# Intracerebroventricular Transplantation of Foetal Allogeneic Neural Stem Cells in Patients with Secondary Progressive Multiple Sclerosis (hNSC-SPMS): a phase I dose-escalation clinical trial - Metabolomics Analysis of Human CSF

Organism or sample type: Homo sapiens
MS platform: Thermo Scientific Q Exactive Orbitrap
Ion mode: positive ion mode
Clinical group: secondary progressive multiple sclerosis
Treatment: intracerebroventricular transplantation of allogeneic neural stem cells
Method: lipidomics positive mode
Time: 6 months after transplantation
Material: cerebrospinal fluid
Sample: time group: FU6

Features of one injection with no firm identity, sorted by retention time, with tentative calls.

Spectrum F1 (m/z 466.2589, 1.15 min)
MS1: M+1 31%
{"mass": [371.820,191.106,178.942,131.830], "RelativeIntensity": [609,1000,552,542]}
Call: Tentative composition C28H36NO5+. Much of the strong signal is not assigned to this ion.

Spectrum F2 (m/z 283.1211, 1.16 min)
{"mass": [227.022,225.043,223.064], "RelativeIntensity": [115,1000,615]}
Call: Likely siloxane background ion.

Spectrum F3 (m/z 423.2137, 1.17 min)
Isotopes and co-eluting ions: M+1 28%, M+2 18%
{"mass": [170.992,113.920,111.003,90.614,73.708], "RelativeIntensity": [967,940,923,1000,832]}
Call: Tentative composition C24H32NaO5+. Another ion of the same compound would help confirm this. Much of the strong signal is not assigned to this ion.

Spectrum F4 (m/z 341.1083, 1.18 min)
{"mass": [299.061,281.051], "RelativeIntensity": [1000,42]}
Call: Likely siloxane background ion.

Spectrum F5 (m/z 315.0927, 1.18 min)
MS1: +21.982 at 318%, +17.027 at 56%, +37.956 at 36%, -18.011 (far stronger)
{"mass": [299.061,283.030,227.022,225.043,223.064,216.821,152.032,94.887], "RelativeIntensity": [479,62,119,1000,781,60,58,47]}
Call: Likely siloxane background ion.

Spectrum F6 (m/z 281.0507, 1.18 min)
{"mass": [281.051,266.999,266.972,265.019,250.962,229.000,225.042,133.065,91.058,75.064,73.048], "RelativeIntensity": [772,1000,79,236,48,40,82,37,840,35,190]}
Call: Likely siloxane background ion.

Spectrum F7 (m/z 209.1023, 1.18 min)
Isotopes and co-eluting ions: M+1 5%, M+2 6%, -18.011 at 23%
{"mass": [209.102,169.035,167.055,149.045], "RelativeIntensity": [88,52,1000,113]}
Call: Tentative composition C8H17O6+.
Assigned peaks: 149.045 C5H9O5+; 167.055 C5H11O6+; 209.102 precursor
Ranked candidates for C8H16O6 [M+H]+: propan-2-yl (2S,3R,4R)-2,3,4,5-tetrahydroxypentanoate, CC(C)OC(=O)C(O)C(O)C(O)CO 19%; other 81%

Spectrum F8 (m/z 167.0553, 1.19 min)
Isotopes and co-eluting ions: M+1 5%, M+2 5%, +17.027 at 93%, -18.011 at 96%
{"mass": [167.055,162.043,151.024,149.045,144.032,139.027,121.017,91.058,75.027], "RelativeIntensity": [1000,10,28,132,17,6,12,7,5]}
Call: [M+H]+ of C5H10O6; best candidate, uncertain: Xylonic acid, O=C(O)C(O)C(O)C(O)CO.
Assigned peaks: 149.045 C5H9O5+; 151.024 C4H7O6+; 167.055 precursor
Ranked candidates for C5H10O6 [M+H]+: Xylonic acid, O=C(O)C(O)C(O)C(O)CO 70%; other 30%

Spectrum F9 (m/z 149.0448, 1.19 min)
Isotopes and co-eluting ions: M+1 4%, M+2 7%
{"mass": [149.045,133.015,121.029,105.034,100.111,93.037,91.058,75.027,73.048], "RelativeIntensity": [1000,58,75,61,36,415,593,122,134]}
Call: Composition C5H9O5+; not identified further. Another ion of the same compound would help confirm this.

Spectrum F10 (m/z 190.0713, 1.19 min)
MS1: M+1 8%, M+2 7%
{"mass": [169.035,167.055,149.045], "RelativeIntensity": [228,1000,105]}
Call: Likely siloxane background ion.

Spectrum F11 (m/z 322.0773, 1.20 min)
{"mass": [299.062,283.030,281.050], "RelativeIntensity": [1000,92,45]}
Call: Likely siloxane background ion.

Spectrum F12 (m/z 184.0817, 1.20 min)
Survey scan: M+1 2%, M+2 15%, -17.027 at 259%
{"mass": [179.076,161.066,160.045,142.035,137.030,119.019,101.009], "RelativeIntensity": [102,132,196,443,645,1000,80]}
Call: Reads as magnesium adduct ion (MgC7H14NO3+).

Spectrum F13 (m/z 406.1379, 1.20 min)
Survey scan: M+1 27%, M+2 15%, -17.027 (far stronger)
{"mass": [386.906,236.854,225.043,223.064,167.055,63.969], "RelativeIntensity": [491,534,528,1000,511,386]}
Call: Likely siloxane background ion.

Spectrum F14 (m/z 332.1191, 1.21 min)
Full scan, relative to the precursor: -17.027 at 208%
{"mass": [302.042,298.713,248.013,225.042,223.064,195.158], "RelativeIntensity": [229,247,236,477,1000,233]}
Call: Likely siloxane background ion.

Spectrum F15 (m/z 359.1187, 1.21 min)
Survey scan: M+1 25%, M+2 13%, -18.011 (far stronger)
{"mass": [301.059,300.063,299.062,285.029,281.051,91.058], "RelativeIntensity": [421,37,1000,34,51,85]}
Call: Likely siloxane background ion.

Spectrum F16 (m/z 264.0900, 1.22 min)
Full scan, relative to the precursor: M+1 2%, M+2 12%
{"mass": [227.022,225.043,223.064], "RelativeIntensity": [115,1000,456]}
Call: Likely siloxane background ion.

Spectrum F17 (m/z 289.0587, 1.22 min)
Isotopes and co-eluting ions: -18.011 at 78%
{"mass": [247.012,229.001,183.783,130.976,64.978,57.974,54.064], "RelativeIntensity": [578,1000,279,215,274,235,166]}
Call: Tentative composition C11H14ClN2O5+. This scan alone may not settle the call.
Assigned peaks: 64.978 CH2ClO+; 229.001 C8H6ClN2O4+; 247.012 C8H8ClN2O5+

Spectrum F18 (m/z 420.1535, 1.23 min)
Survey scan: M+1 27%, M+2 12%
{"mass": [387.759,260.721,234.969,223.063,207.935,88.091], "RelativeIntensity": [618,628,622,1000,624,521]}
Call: Likely siloxane background ion. This scan alone may not settle the call.

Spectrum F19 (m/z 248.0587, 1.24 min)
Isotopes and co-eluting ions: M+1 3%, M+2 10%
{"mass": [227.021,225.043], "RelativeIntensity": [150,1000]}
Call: Likely siloxane background ion.

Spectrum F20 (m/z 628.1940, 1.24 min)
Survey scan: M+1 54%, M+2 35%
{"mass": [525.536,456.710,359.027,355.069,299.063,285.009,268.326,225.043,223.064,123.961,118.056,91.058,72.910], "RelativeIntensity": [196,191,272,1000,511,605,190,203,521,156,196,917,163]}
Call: Likely siloxane background ion.

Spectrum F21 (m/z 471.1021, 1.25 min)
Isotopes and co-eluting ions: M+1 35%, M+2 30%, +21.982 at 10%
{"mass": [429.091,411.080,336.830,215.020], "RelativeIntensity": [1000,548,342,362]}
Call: Likely siloxane background ion. This scan alone may not settle the call.

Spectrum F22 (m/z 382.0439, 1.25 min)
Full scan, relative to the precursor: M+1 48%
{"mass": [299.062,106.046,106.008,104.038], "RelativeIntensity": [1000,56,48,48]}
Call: Likely siloxane background ion. This scan alone may not settle the call.
